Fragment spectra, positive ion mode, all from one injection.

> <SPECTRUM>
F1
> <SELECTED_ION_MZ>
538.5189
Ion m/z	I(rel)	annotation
208.205	100	C14H26N+
236.235	77	C16H30N+
209.209	20
226.215	17	C14H28NO+
254.245	12
237.236	12
224.235	9	C15H30N+
520.512	9
282.277	6	C18H36NO+
196.206	6	C13H26N+
426.795	6
203.053	5
222.220	5	C15H28N+
381.802	4
Result: Tentatively the lipid Cer 34:1;O2 (C34H67NO3, [M+H]+). Observed at 11.4 min.

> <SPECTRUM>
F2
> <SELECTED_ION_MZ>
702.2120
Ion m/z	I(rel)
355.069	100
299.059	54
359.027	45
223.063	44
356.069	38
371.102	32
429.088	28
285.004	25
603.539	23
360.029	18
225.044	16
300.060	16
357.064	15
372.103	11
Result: Reads as siloxane background ion. Observed at 10.0 min.

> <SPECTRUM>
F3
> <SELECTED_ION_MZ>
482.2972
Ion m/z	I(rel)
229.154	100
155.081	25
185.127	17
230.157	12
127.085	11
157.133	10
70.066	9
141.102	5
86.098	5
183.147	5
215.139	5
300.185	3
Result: Small ions: 141.102 C7H13N2O+, 70.066 C4H8N+. No formula scored well. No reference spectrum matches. Observed at 3.8 min.

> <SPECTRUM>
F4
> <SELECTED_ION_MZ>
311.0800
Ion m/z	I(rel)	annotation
156.076	100	C6H10N3O2+ (*Nc1cc(OC)nc(OC)n1)
108.044	35	C6H6NO+
156.010	35	C6H6NO2S+ (*S(=O)(=O)c1ccc(N)cc1)
311.080	25	C12H15N4O4S+ (precursor)
154.060	15	C6H8N3O2+ (*Nc1cc(OC)nc(OC)n1)
218.024	10	C6H8N3O4S+ (*S(=O)(=O)Nc1cc(OC)nc(OC)n1)
245.103	10	C12H13N4O2+ (H2O2S lost)
157.076	7
92.049	7	C6H6N+ (*c1ccc(N)cc1)
155.069	7	C8H11O3+
141.054	6	C7H9O3+
173.057	6
127.047	5
230.075	5
Result: [M+H]+ of C12H14N4O4S, probably Sulfadimethoxine, COc1cc(NS(=O)(=O)c2ccc(N)cc2)nc(OC)n1. Class: Benzene and substituted derivatives. Observed at 4.4 min.
Possible structures for C12H14N4O4S [M+H]+ (probability): Sulfadimethoxine, COc1cc(NS(=O)(=O)c2ccc(N)cc2)nc(OC)n1, p=0.78 | sulphamoprine, COc1cc(OC)nc(NS(=O)(=O)c2ccc(N)cc2)n1, p=0.09 | Sulfadoxine, COc1ncnc(NS(=O)(=O)c2ccc(N)cc2)c1OC, p=0.05 | not listed, p=0.08

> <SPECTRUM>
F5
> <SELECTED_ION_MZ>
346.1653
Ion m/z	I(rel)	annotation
167.993	100
346.169	22
123.116	19	C9H15+
208.024	15	C9H6NO5+
109.101	15	C8H13+
137.134	10
234.038	10	C11H8NO5+
169.990	10
81.068	6
168.995	6
166.984	5
95.084	4
168.980	4
200.050	3
Result: Tentative composition C19H24NO5+. This spectrum alone may not be enough to confirm it. Observed at 9.7 min.

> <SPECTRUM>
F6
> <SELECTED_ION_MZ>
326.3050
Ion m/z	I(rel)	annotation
326.305	100	C20H40NO2+ (precursor)
88.076	54	C4H10NO+
95.084	9	C7H11+
109.102	5	C8H13+
88.049	4
Result: Ion C20H40NO2+, likely [M+H]+ of C20H39NO2; structure open. Observed at 8.9 min.

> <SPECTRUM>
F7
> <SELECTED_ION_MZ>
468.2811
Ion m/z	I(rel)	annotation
187.107	100	C8H15N2O3+
183.149	82	C10H19N2O+
211.143	75	C11H19N2O2+
258.144	15	C11H20N3O4+
112.111	13	C7H14N+
169.097	12	C8H13N2O2+
155.154	12	C9H19N2+
282.179	12
212.147	11
141.100	10
188.111	10
70.066	10	C4H8N+
184.151	8
110.071	6	C5H8N3+
Result: Ion C22H38N5O6+, likely [M+H]+ of C22H37N5O6; structure open. Observed at 3.2 min.
Possible structures for C22H37N5O6 [M+H]+ (probability): CC(C)CC(NC(=O)C1CCCN1)C(=O)NC(C)C(=O)N1CCCC1C(=O)NC(C)C(=O)O (in silico), p=0.08 | CCC(C)C(NC(=O)C1CCCN1)C(=O)NC(C)C(=O)N1CCCC1C(=O)NC(C)C(=O)O (in silico), p=0.06 | not listed, p=0.86

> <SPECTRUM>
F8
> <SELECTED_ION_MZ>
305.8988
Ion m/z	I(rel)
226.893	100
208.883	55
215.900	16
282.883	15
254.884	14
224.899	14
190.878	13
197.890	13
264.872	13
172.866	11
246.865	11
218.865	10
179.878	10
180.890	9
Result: Reads as inorganic or metal-containing ion. Observed at 13.3 min.

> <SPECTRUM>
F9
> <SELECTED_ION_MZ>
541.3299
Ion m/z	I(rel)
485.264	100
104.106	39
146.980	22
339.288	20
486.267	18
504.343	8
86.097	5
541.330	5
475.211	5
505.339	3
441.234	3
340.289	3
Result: Mass differences fit C4H8 to 485.264. Small ions: 104.106 C5H14NO+. No formula scored well. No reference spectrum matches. Observed at 7.2 min.

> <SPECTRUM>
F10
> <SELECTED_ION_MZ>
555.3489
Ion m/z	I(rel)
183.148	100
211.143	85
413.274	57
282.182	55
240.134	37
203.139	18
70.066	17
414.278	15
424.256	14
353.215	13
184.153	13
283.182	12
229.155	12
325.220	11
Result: Small ions: 70.066 C4H8N+. No formula scored well. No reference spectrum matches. Observed at 3.9 min.

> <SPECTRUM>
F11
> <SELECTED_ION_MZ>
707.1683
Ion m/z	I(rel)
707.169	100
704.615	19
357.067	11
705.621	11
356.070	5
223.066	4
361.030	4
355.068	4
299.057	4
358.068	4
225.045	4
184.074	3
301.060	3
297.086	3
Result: Reads as siloxane background ion. A better scan would help confirm this. Observed at 10.0 min.

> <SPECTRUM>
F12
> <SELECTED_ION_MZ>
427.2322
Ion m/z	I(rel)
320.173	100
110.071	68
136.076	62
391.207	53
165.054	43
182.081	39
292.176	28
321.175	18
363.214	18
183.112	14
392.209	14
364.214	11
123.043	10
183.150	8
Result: Mass differences fit CH2O2 + H2O to 363.214. Small ions: 136.076 C8H10NO+. No formula scored well. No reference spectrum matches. Observed at 3.7 min.

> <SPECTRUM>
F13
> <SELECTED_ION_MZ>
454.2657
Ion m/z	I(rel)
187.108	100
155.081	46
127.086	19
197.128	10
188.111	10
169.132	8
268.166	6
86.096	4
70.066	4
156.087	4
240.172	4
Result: No formula scored well. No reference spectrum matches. Observed at 3.0 min.

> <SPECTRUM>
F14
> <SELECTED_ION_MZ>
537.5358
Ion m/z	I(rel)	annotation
282.279	100	C18H36NO+
283.284	24
299.305	22	C18H39N2O+
281.296	13	C18H37N2+
537.537	4	C34H69N2O2+ (precursor)
300.308	4
Result: Tentatively N-[2-(hexadecanoylamino)ethyl]hexadecanamide, CCCCCCCCCCCCCCCC(=O)NCCNC(=O)CCCCCCCCCCCCCCC or a related isomer (C34H68N2O2, [M+H]+). Class: Fatty Acyls. Observed at 11.9 min.
Possible structures for C34H68N2O2 [M+H]+ (probability): N-[2-(hexadecanoylamino)ethyl]hexadecanamide, CCCCCCCCCCCCCCCC(=O)NCCNC(=O)CCCCCCCCCCCCCCC, p=0.68 | not listed, p=0.32

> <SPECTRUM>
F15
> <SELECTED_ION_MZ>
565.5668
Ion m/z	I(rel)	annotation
282.280	100	C18H36NO+
310.310	95	C20H40NO+
299.306	33	C18H39N2O+
311.312	28
283.284	25
327.335	24	C20H43N2O+
226.950	11
309.326	10	C20H41N2+
565.571	9	C36H73N2O2+ (precursor)
158.963	7
281.293	6	C18H37N2+
300.312	5
90.977	5
563.381	5
Result: Tentatively N-[2-(hexadecanoylamino)ethyl]octadecanamide, CCCCCCCCCCCCCCCCCC(=O)NCCNC(=O)CCCCCCCCCCCCCCC or a related isomer (C36H72N2O2, [M+H]+). Observed at 13.1 min.
Possible structures for C36H72N2O2 [M+H]+ (probability): N-[2-(hexadecanoylamino)ethyl]octadecanamide, CCCCCCCCCCCCCCCCCC(=O)NCCNC(=O)CCCCCCCCCCCCCCC, p=0.55 | not listed, p=0.45

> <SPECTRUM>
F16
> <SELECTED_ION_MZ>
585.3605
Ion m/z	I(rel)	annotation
229.154	100	C11H21N2O3+
187.143	56
286.175	54	C13H24N3O4+
215.138	48	C10H19N2O3+
230.159	14
357.212	13	C16H29N4O5+
300.191	12	C14H26N3O4+
216.142	8
287.182	5
185.125	5
143.124	4
188.143	4
197.129	3
169.097	3
Result: Ion C27H49N6O8+, likely [M+H]+ of C27H48N6O8; structure open. Observed at 3.8 min.

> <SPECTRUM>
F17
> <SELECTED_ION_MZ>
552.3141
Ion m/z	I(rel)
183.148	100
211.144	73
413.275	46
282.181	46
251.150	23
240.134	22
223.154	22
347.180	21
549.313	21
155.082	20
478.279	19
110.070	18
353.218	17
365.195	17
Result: No formula scored well. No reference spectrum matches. Observed at 3.9 min.

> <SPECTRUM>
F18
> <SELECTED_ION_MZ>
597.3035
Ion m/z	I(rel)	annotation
337.273	100	C21H37O3+
338.277	16
155.009	12
263.239	6
98.983	4	H4O4P+
173.021	4
135.117	4
123.115	4
81.069	3
149.131	3
317.063	3
119.086	3
261.035	3
Result: Tentatively the lipid LPI 18:2 (C27H49O12P, [M+H]+). Observed at 6.6 min.

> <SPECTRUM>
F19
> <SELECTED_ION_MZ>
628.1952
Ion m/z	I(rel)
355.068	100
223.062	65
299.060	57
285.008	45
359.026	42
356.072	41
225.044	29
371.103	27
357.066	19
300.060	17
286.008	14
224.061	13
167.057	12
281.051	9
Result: Reads as siloxane background ion. Observed at 9.6 min.

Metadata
Source given for the study: food metagenome
Acquired on: maXis
Preparation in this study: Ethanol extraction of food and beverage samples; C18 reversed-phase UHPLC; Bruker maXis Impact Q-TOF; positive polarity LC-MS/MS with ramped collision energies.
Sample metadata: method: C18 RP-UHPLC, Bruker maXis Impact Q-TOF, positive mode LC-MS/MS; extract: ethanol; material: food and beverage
Dataset: Global Foodomics dataset 3500
Tags: food
